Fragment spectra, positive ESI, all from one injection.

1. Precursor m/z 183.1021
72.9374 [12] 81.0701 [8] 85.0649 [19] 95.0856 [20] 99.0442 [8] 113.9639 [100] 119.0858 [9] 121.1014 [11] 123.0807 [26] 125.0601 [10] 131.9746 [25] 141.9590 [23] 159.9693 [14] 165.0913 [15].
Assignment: Losses from the precursor: H2O to 165.0913, C2H4O2 to 123.0807. Peaks explained: 165.0913 C10H13O2+, 123.0807 C8H11O+, 95.0856 C7H11+, 85.0649 C5H9O+. Ion C10H15O3+, likely [M+H]+ of C10H14O3; structure open. Some main peaks are unassigned, so the spectrum may be mixed. Retention time: 153 s.

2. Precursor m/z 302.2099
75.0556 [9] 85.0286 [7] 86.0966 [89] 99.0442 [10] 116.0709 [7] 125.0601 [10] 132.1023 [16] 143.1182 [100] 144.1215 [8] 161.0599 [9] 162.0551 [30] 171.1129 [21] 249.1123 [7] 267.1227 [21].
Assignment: Tentative composition C14H28N3O4+. Retention time: 154 s.

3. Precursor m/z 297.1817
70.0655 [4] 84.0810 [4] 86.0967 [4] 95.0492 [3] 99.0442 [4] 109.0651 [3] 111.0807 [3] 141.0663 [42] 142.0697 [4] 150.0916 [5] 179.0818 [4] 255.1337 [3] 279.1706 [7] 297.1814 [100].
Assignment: Losses from the precursor: H2O to 279.1706. Ion C15H25N2O4+, likely [M+H]+ of C15H24N2O4; structure open. A better scan would help confirm this. Retention time: 154 s.
